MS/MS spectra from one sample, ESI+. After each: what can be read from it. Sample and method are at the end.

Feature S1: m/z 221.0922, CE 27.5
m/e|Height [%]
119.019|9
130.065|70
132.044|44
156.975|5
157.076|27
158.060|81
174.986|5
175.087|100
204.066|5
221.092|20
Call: [M+H]+ of C11H12N2O3; best candidate, uncertain: Oxindolylalanine, NC(CC1C(=O)Nc2ccccc21)C(=O)O. Confidence 0.63.
Fragment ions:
  130.065 C9H8N+ (loss of C2H5NO3)
  132.044 C8H6NO+ (loss of C3H7NO2)
  157.076 C10H9N2+ (loss of CH2O2 + H2O)
  158.060 C10H8NO+ (loss of CH5NO2)
  175.087 C10H11N2O+ (loss of CH2O2)
  204.066 C11H10NO3+ (loss of NH3)
  221.092 C11H13N2O3+ (precursor)
Ranked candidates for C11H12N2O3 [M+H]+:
  Oxindolylalanine, NC(CC1C(=O)Nc2ccccc21)C(=O)O: 0.63
  O=C(O)C1CC2c3ccccc3NOC2N1: 0.04
  2-(3-amino-2-oxo-3,4-dihydro-1H-quinolin-4-yl)acetic acid, NC1C(=O)Nc2ccccc2C1CC(=O)O: 0.04
  O=C(O)C1CC2(O)c3ccccc3NC2N1: 0.03
  something else: 0.26

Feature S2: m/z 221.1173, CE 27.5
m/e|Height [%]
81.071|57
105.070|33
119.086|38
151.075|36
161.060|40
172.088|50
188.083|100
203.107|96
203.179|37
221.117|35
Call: C13H17O3+; most likely C13H16O3 as [M+H]+. No structure assigned. Confidence 0.84.
Fragment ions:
  81.071 C6H9+ (loss of C7H8O3)
  105.070 C8H9+ (loss of C5H8O3)
  119.086 C9H11+ (loss of C4H6O3)
  151.075 C9H11O2+ (loss of C4H6O)
  161.060 C10H9O2+ (loss of C3H8O)
  172.088 C12H12O+•
  188.083 C12H12O2+•
  203.107 C13H15O2+ (loss of H2O)
  221.117 C13H17O3+ (precursor)
Ranked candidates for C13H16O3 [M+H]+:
  COc1ccc(C=CC=CCO)cc1OC (in silico): 0.13
  4-(3,4-dimethoxyphenyl)cyclopent-2-en-1-ol, COc1ccc(C2C=CC(O)C2)cc1OC: 0.05
  something else: 0.82

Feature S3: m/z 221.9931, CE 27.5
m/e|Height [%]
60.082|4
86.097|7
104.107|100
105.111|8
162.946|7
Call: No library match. Formula: undetermined.

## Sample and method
Source given for the study: Ardisia japonica
Acquired on: Q Exactive
Study: Reference metabolome of Ardisia japonica, several tissues, redundant spectra removed
